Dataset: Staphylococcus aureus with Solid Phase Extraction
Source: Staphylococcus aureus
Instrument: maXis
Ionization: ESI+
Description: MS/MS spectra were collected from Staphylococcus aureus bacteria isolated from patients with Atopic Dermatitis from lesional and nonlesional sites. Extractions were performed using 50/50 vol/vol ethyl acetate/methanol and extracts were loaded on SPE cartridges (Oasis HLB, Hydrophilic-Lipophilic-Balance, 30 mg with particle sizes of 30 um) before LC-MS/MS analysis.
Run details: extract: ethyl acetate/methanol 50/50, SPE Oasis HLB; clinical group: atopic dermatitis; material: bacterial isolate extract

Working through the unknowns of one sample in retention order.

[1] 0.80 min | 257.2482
257.2475 / 999 [C16H33O2+ precursor], 117.0902 / 254 [C6H13O2+], 113.1215 / 187
Which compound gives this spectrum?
C16H33O2+; most likely C16H32O2 as [M+H]+. No structure assigned. A better scan would help confirm this. Confidence 0.78.
Structure candidates for C16H32O2 [M+H]+, most likely first: Butyl laurate, CCCCCCCCCCCC(=O)OCCCC (0.34); 2-methylpropyl dodecanoate, CCCCCCCCCCCC(=O)OCC(C)C (0.04); something else (0.62)

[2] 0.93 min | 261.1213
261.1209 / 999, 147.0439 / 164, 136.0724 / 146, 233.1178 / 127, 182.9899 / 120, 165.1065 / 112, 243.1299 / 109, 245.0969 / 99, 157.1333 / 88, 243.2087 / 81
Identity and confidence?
Ion formula probably C14H17N2O3+. A better scan would help confirm this.

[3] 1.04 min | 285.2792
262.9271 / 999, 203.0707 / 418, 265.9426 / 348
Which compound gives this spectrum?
Ion formula probably C18H37O2+.

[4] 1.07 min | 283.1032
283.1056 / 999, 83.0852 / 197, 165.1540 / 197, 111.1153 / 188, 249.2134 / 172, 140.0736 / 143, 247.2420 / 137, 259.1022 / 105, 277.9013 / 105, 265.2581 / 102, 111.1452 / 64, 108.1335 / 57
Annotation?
Ion formula probably C14H16N2NaO3+. Another ion of the same compound would help confirm this.

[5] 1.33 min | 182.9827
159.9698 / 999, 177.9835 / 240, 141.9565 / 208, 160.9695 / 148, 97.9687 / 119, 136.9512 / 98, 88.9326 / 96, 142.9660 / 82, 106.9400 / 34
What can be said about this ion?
Likely inorganic or metal-containing ion. Confidence 0.80.

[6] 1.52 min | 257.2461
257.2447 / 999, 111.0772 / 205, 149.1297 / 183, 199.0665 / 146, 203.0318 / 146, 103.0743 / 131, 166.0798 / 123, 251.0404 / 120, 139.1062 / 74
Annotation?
Ion formula probably C16H33O2+.

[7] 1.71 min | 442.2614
230.1105 / 999, 231.1167 / 358, 244.1245 / 328 [C5H18N5O6+], 442.2627 / 297 [C20H36N5O6+ precursor], 399.0020 / 130, 200.9576 / 117, 308.1490 / 101 [C16H22NO5+], 227.1069 / 97 [C15H15O2+], 326.1694 / 95 [C15H24N3O5+], 310.2278 / 79, 235.0820 / 67 [C10H11N4O3+], 439.2076 / 67, 212.0959 / 65, 314.9955 / 63, 305.0833 / 61, 345.0742 / 49, 361.0426 / 47, 420.7435 / 40, 229.1190 / 36, 246.1085 / 34, 402.3477 / 27
Identity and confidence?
C20H36N5O6+; most likely C20H35N5O6 as [M+H]+. No structure assigned. A better scan would help confirm this. Confidence 0.74.
Structure candidates for C20H35N5O6 [M+H]+, most likely first: CCC(C)C(N)C(=O)NC(C(=O)N1CCCC1C(=O)NC(CC(N)=O)C(=O)O)C(C)C (in silico) (0.08); CC(C)CC(N)C(=O)NC(C(=O)N1CCCC1C(=O)NC(CC(N)=O)C(=O)O)C(C)C (in silico) (0.04); something else (0.88)

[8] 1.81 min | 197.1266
197.1258 / 999 [C10H17N2O2+ precursor], 120.0809 / 139 [C8H10N+ loss of C2H7NO2], 169.1316 / 53 [C9H17N2O+ loss of CO], 170.1297 / 45, 129.1078 / 37, 113.0822 / 31, 130.0896 / 30, 115.0848 / 28 [C5H11N2O+ loss of C5H6O], 155.9786 / 24
Best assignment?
Ion formula probably C10H17N2O2+. A better scan would help confirm this. Confidence 0.84.
